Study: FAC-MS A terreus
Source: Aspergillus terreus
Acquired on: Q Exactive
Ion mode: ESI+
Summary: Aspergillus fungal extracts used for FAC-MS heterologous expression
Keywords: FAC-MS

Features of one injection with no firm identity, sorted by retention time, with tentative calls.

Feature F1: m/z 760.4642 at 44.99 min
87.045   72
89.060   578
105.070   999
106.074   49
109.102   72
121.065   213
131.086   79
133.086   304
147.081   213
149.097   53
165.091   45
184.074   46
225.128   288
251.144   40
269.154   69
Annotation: By mass alone: 149.097 C10H13O+, 133.086 C6H13O3+, 131.086 C10H11+, 121.065 C8H9O+, 109.102 C8H13+, 105.070 C8H9+.

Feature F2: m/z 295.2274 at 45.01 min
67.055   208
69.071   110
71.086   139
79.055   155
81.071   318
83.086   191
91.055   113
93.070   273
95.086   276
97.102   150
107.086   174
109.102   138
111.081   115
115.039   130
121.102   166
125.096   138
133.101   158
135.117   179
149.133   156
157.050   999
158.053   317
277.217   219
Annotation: By mass alone: 149.133 C11H17+, 135.117 C10H15+, 133.101 C10H13+, 125.096 C8H13O+, 121.102 C9H13+, 115.039 C5H7O3+, 111.081 C7H11O+, 109.102 C8H13+, 107.086 C8H11+, 97.102 C7H13+, 95.086 C7H11+, 93.070 C7H9+, 91.055 C7H7+.

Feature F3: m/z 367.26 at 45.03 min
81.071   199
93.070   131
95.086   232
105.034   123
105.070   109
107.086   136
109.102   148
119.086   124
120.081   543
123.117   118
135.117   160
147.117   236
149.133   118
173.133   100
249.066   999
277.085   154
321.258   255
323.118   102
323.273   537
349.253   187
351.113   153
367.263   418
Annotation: By mass alone: 173.133 C13H17+, 149.133 C11H17+, 147.117 C11H15+, 135.117 C10H15+, 123.117 C9H15+, 120.081 C8H10N+, 119.086 C9H11+, 109.102 C8H13+, 107.086 C8H11+, 105.070 C8H9+, 95.086 C7H11+, 93.070 C7H9+.

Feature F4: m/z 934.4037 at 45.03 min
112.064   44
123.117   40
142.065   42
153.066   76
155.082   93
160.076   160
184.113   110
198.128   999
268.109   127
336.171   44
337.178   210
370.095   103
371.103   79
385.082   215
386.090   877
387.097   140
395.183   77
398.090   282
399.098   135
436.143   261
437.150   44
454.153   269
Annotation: By mass alone: 155.082 C7H11N2O2+, 153.066 C7H9N2O2+.

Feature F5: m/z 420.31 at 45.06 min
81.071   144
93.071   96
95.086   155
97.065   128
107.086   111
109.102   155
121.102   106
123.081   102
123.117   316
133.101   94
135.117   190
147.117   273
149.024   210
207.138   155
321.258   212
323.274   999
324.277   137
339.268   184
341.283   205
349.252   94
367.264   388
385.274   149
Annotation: By mass alone: 147.117 C11H15+, 135.117 C10H15+, 133.101 C10H13+, 123.117 C9H15+, 123.081 C8H11O+, 121.102 C9H13+, 109.102 C8H13+, 107.086 C8H11+, 97.065 C6H9O+, 95.086 C7H11+, 93.071 C7H9+.

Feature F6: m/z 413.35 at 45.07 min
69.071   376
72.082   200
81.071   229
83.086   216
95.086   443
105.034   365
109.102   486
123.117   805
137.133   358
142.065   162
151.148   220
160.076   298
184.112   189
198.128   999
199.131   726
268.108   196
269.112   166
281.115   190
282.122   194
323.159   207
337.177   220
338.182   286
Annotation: By mass alone: 151.148 C11H19+, 142.065 C10H8N+, 137.133 C10H17+, 123.117 C9H15+, 109.102 C8H13+, 95.086 C7H11+.

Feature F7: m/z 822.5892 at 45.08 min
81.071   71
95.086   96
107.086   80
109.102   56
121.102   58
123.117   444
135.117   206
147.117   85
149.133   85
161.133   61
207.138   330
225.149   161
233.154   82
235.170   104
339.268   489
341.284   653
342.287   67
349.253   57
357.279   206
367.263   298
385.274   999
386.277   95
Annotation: By mass alone: 161.133 C12H17+, 149.133 C11H17+, 147.117 C11H15+, 135.117 C10H15+, 123.117 C9H15+, 121.102 C9H13+, 109.102 C8H13+, 107.086 C8H11+, 95.086 C7H11+.

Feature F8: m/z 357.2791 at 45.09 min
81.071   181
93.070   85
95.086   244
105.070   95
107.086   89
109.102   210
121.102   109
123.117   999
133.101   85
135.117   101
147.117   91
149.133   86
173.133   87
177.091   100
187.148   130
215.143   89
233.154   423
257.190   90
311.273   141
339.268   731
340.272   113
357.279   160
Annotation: By mass alone: 173.133 C13H17+, 149.133 C11H17+, 147.117 C11H15+, 135.117 C10H15+, 133.101 C10H13+, 123.117 C9H15+, 121.102 C9H13+, 109.102 C8H13+, 107.086 C8H11+, 105.070 C8H9+, 95.086 C7H11+, 93.070 C7H9+.

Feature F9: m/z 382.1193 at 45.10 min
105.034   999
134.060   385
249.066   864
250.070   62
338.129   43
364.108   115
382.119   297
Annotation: Not annotated.

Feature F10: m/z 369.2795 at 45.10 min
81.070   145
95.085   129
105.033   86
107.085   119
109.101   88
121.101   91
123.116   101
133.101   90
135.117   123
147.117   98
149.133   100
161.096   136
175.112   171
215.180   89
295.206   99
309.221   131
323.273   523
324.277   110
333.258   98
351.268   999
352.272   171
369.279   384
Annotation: By mass alone: 149.133 C11H17+, 147.117 C11H15+, 135.117 C10H15+, 95.085 C7H11+, 81.070 C6H9+.

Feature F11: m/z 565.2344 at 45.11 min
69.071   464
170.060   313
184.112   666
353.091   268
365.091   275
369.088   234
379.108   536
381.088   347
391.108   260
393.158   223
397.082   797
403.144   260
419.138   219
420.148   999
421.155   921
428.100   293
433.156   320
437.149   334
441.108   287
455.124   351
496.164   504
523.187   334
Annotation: No confident match or formula.

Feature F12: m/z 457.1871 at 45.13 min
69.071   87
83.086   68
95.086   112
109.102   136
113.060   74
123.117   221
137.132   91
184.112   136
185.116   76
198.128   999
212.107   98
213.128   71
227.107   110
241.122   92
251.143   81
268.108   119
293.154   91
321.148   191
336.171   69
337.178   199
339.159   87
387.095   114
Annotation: Likely calcium adduct ion: CaC16H35NO11+. Confidence 0.53.

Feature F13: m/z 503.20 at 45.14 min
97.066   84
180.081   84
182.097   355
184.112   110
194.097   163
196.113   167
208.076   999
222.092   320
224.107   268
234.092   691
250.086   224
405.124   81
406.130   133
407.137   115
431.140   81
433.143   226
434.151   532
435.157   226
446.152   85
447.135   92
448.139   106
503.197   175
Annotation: Unassigned.

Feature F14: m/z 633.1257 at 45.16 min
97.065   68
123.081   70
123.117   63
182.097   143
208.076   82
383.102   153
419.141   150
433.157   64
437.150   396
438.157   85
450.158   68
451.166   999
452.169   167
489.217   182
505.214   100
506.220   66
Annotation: By mass alone: 123.117 C9H15+, 123.081 C8H11O+, 97.065 C6H9O+.

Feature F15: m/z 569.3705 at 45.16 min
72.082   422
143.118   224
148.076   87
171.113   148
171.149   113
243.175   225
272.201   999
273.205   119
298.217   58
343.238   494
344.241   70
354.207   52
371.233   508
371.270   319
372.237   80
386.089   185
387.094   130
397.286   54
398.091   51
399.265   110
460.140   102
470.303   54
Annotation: By mass alone: 171.149 C9H19N2O+, 171.113 C8H15N2O2+, 143.118 C7H15N2O+.

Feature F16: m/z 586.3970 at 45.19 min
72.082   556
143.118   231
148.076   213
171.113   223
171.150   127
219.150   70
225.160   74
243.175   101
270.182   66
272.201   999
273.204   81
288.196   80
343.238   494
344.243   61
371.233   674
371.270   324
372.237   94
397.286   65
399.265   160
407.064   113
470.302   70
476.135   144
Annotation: By mass alone: 171.150 C9H19N2O+, 171.113 C8H15N2O2+, 143.118 C7H15N2O+.

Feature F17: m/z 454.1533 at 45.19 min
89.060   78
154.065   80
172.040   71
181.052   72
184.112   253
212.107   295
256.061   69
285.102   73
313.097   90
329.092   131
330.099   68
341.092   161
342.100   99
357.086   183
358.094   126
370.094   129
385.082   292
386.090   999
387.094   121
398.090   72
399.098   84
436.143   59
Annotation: Reads as metal adduct ion. Confidence 0.52.

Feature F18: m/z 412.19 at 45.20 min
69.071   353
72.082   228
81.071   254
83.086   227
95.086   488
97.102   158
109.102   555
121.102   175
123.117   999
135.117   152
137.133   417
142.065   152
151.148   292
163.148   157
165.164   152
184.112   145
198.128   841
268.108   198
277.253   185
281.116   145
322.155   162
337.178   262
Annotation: By mass alone: 165.164 C12H21+, 163.148 C12H19+, 151.148 C11H19+, 142.065 C10H8N+, 137.133 C10H17+, 135.117 C10H15+, 123.117 C9H15+, 121.102 C9H13+, 109.102 C8H13+, 97.102 C7H13+, 95.086 C7H11+.

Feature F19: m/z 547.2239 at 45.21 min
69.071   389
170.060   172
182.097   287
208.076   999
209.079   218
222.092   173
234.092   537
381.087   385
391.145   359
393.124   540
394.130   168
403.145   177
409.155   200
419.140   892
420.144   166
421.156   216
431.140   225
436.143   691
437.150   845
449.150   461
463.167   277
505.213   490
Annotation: Unknown.

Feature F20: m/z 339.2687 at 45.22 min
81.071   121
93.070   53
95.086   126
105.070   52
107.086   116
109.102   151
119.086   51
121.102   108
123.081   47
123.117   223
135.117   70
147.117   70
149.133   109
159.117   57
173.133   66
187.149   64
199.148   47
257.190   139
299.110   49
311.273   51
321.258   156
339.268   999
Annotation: By mass alone: 173.133 C13H17+, 159.117 C12H15+, 149.133 C11H17+, 147.117 C11H15+, 135.117 C10H15+, 123.117 C9H15+, 123.081 C8H11O+, 121.102 C9H13+, 119.086 C9H11+, 109.102 C8H13+, 107.086 C8H11+, 105.070 C8H9+, 95.086 C7H11+, 93.070 C7H9+.

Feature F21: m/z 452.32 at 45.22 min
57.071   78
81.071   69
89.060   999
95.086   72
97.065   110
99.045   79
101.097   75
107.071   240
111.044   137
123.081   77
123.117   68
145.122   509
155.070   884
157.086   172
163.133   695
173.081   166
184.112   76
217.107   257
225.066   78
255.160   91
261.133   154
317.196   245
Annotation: By mass alone: 163.133 C8H19O3+, 157.086 C8H13O3+, 155.070 C8H11O3+, 145.122 C8H17O2+, 123.117 C9H15+, 123.081 C8H11O+, 111.044 C6H7O2+, 107.071 C4H11O3+, 101.097 C6H13O+, 99.045 C5H7O2+, 97.065 C6H9O+, 89.060 C4H9O2+.

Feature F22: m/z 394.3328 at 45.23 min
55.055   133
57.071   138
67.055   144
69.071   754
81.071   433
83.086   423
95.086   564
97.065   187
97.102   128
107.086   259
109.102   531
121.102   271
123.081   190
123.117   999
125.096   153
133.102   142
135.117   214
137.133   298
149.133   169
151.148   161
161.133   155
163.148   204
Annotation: By mass alone: 163.148 C12H19+, 161.133 C12H17+, 151.148 C11H19+, 149.133 C11H17+, 137.133 C10H17+, 135.117 C10H15+, 133.102 C10H13+, 125.096 C8H13O+, 123.117 C9H15+, 123.081 C8H11O+, 121.102 C9H13+, 109.102 C8H13+, 107.086 C8H11+, 97.102 C7H13+, 97.065 C6H9O+, 95.086 C7H11+.
